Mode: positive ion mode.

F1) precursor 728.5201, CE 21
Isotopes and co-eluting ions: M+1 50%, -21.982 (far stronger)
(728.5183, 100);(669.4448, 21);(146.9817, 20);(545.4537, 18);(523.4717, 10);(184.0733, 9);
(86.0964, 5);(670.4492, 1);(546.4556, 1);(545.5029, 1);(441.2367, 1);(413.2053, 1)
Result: Tentative composition C38H76NNaO8P+. Class: Glycerophospholipids. Elutes at 415 s.
Peaks: 86.0964: C5H12N+; 146.9817: C2H5NaO4P+; 523.4717: C33H63O4+; 545.4537: C33H62NaO4+; 669.4448: C35H67NaO8P+; 728.5183: precursor

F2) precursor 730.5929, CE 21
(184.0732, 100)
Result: [M+H]+ of SM 36:2;O2, C41H81N2O6P. The selected precursor is its M+1 isotope peak. The spectrum may be mixed. Elutes at 415 s.

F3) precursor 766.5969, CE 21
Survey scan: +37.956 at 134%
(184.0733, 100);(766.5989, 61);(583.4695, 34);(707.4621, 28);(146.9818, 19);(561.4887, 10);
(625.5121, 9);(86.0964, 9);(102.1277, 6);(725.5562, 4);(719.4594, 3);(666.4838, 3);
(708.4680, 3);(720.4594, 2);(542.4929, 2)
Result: No annotation. Elutes at 415 s.

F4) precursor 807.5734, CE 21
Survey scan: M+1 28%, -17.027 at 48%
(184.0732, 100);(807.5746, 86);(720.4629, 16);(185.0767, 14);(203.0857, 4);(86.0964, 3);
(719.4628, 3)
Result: [M+H]+ of PC 38:6, C46H80NO8P. The selected precursor is its M+1 isotope peak. Elutes at 416 s.

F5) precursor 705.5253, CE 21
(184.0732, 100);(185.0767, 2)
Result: [M+H]+ of PC 30:1, C38H74NO8P. The selected precursor is its M+1 isotope peak. The spectrum may be mixed. Elutes at 420 s.

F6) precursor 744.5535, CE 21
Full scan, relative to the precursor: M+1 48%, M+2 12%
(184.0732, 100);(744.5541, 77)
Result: Ion C41H79NO8P+, likely [M+H]+ of C41H78NO8P; structure open. Elutes at 421 s.
Peaks: 184.0732: C5H15NO4P+; 744.5541: precursor

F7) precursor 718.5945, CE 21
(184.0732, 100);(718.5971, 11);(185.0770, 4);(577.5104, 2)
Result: [M+H]+ of SM 35:1;O2, C40H81N2O6P. The selected precursor is its M+1 isotope peak. The spectrum may be mixed. Elutes at 421 s.

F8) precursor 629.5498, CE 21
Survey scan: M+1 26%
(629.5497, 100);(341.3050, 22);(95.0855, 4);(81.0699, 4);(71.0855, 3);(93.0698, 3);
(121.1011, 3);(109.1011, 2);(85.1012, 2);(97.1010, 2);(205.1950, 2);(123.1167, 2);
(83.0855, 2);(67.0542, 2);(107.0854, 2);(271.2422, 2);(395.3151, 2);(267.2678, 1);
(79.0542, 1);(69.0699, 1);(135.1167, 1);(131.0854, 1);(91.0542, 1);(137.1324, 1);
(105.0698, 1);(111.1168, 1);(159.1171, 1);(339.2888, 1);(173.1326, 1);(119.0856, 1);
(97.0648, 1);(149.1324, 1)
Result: Tentative composition C41H73O4+. Elutes at 422 s.
Peaks: 67.0542: C5H7+; 69.0699: C5H9+; 71.0855: C5H11+; 79.0542: C6H7+; 81.0699: C6H9+; 83.0855: C6H11+; 85.1012: C6H13+; 93.0698: C7H9+; 95.0855: C7H11+; 97.1010: C7H13+; 107.0854: C8H11+; 109.1011: C8H13+; 121.1011: C9H13+; 123.1167: C9H15+; 131.0854: C10H11+; 135.1167: C10H15+; 205.1950: C15H25+; 267.2678: C18H35O+; 271.2422: C20H31+; 341.3050: C21H41O3+; 395.3151: C24H43O4+; 629.5497: precursor

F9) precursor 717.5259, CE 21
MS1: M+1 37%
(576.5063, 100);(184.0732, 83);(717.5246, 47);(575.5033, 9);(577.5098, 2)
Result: Ion formula C39H75NO8P+; adduct and structure open. The selected precursor is its M+1 isotope peak. Elutes at 424 s.

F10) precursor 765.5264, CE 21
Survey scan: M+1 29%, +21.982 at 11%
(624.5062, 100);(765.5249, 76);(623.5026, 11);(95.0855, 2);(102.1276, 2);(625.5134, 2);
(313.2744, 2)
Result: Ion formula C43H75NO8P+; adduct and structure open. The selected precursor is its M+1 isotope peak. Elutes at 424 s.

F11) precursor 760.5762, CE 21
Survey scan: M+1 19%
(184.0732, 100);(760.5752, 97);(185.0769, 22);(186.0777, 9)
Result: Likely the lipid PC 34:2 (C42H80NO8P, [M+H]+). The selected precursor is its M+2 isotope peak. Elutes at 425 s.

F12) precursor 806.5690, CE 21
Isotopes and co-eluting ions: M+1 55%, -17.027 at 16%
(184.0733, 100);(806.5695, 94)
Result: Ion C46H81NO8P+, likely [M+H]+ of C46H80NO8P; structure open. Elutes at 425 s.
Peaks: 184.0733: C5H15NO4P+; 806.5695: precursor

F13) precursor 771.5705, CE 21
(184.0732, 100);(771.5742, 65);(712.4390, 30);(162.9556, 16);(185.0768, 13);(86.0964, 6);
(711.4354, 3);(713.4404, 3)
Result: Tentative composition C43H81NO8P+. Elutes at 426 s.

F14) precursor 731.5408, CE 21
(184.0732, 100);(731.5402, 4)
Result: Ion formula C40H77NO8P+; adduct and structure open. Class: Glycerophospholipids. The selected precursor is its M+1 isotope peak. Elutes at 426 s.

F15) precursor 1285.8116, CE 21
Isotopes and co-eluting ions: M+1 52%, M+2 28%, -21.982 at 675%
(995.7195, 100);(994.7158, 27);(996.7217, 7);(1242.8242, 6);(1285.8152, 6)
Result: Ion C65H118N2NaO21+, likely [M+Na]+ of C65H118N2O21; structure open. Elutes at 428 s.
Peaks: 995.7195: C51H104NaO16+; 1285.8152: precursor
Possible structures for C65H118N2O21 [M+Na]+ (probability): GM3 d18:1/24:1, CCCCCCCCC=CCCCCCCCCCCCCCC(=O)NC(COC1OC(CO)C(OC2OC(CO)C(O)C(OC3(C(=O)O)CC(O)C(NC(C)=O)C(C(O)C(O)CO)O3)C2O)C(O)C1O)C(O)C=CCCCCCCCCCCCCC 0.14; CCCCCC=CC=CCCCCCCCCC(=O)NC(COC1OC(CO)C(OC2OC(CO)C(O)C(OC3(C(=O)O)CC(O)C(NC(C)=O)C(C(O)C(O)CO)O3)C2O)C(O)C1O)C(O)CCCCCCCCCCCCCCCCCCCCC 0.05; CCCCCC=CC=CCCCCCCCCCCCCC(=O)NC(COC1OC(CO)C(OC2OC(CO)C(O)C(OC3(C(=O)O)CC(O)C(NC(C)=O)C(C(O)C(O)CO)O3)C2O)C(O)C1O)C(O)CCCCCCCCCCCCCCCCC 0.04; something else 0.77

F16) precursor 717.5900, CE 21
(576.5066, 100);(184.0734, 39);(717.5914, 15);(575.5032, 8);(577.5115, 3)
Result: Ion formula C40H82N2O6P+; adduct and structure open. The spectrum may be mixed. Elutes at 428 s.

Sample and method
Species: Homo sapiens; human cytomegalovirus
Acquired on: Thermo Orbitrap Exploris 240
Run details: material: cultured primary fibroblast cells; dose: 100 ug/mL; strain: primary human foreskin fibroblasts (HFF); method: positive mode, reversed phase C18; treatment: HCMV infection with phosphonoacetic acid; time: 72 hours post infection
Title: Measuring PC lipids in HCMV infected fibroblasts treated with phosphonoacetic acid (PAA).
